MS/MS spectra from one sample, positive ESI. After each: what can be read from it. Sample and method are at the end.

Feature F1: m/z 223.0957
181.086 100 C10H13O3+ loss of C2H2O
149.024 57 C8H5O3+ loss of C4H10O
163.073 17
177.061 11
162.899 10
121.029 9 C7H5O2+
160.900 8
102.970 8
139.037 7
140.940 7
Ion C12H15O4+, likely [M+H]+ of C12H14O4; structure open. A better scan would help confirm this. (p = 0.73). RT 0.4 min.

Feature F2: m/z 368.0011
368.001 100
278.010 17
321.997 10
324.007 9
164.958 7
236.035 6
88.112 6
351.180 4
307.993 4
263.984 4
Mass differences fit CH2O2 to 321.997. Small ions: 88.112 C5H14N+. RT 0.5 min.

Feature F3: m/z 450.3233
414.303 100 C26H40NO3+ loss of 2 H2O
433.208 35
432.313 29 C26H42NO4+ loss of H2O
339.269 12 C24H35O+
397.312 10
406.226 8
415.310 7
219.169 6
415.230 6
321.254 6
[M+H]+ of C26H43NO5; a weak lead is glycodeoxycholic acid, CC(CCC(=O)NCC(=O)O)C1CCC2C3CCC4CC(O)CCC4(C)C3CC(O)C12C or something close to it. Likely class: Steroids and steroid derivatives. (p = 0.70). RT 0.5 min.
Chance of each structure for C26H43NO5 [M+H]+: glycodeoxycholic acid, CC(CCC(=O)NCC(=O)O)C1CCC2C3CCC4CC(O)CCC4(C)C3CC(O)C12C (0.34) | other (0.66)

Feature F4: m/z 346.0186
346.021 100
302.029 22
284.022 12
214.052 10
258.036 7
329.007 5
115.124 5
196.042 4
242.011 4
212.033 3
Likely metal adduct ion. (p = 0.65). RT 0.5 min.

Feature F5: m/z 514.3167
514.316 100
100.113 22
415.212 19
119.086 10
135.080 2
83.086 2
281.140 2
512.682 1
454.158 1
Small ions: 119.086 C9H11+, 100.113 C6H14N+, 83.086 C6H11+. Formula candidates: C30H44NO6+ (score 0.43, explains 87%). RT 0.5 min.

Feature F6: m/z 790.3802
387.180 100 C22H27O6+
404.206 63
790.383 31 C44H56NO12+ (precursor)
267.122 9 C14H19O5+
105.069 6 C8H9+
453.167 5
121.065 4
Best ion formula, uncertain: C44H56NO12+. This ion alone may not settle the call. (p = 0.68). RT 0.5 min.

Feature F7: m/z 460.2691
460.270 100 C26H38NO6+ (precursor)
415.212 54 C24H31O6+ loss of C2H7N
119.086 39 C9H11+
135.081 11 C9H11O+
443.207 9
281.139 7 C15H21O5+
107.086 2
Best ion formula, uncertain: C26H38NO6+. (p = 0.59). RT 0.6 min.

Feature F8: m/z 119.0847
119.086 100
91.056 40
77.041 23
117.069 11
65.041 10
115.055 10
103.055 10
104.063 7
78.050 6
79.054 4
Composition C9H11+; not identified further. RT 0.6 min.

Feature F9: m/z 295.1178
133.065 100 C9H9O+
295.118 77 C15H19O6+ (precursor)
277.218 58
97.030 10 C5H5O2+
105.069 10
277.106 9
151.078 8
107.085 7
249.212 7
179.150 6
Composition C15H19O6+; not identified further. A better scan would help confirm this. (p = 0.95). RT 0.6 min.

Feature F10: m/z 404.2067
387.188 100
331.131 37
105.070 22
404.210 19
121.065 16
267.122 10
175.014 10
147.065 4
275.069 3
Best ion formula, uncertain: C22H30NO6+. Much of the strong signal is not assigned to this ion. RT 0.6 min.

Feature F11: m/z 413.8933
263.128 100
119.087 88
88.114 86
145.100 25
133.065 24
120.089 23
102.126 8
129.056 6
Likely inorganic or metal-containing ion. A better scan would help confirm this. (p = 0.57). RT 0.6 min.

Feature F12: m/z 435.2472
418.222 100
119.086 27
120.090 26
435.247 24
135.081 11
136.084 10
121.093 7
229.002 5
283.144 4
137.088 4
Mass differences fit NH3 to 418.222. Formula candidates: C23H35N2O6+ (score 0.63, explains 75%); C18H35N4O8+ (score 0.14, explains 82%). Under C23H35N2O6+: peaks explained: 418.222 C23H32NO6+, 135.081 C9H11O+, 119.086 C9H11+. RT 0.6 min.

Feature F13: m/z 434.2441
417.218 100 C26H29N2O3+ loss of NH3
119.086 73 C9H11+
120.090 49
434.245 33 C26H32N3O3+ (precursor)
135.081 29 C9H11O+
136.084 20
121.093 13
283.145 13 C17H19N2O2+
282.143 10
137.087 8
Best ion formula, uncertain: C26H32N3O3+. A better scan would help confirm this. (p = 0.68). RT 0.7 min.

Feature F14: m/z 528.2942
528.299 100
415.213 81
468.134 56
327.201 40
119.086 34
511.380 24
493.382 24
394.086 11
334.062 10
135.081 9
Small ions: 119.086 C9H11+. RT 0.7 min.

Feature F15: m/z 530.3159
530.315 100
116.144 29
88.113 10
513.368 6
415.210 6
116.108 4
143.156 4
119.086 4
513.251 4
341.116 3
Small ions: 143.156 C8H19N2+, 119.086 C9H11+, 116.144 C7H18N+, 116.108 C6H14NO+, 88.113 C5H14N+. RT 0.7 min.

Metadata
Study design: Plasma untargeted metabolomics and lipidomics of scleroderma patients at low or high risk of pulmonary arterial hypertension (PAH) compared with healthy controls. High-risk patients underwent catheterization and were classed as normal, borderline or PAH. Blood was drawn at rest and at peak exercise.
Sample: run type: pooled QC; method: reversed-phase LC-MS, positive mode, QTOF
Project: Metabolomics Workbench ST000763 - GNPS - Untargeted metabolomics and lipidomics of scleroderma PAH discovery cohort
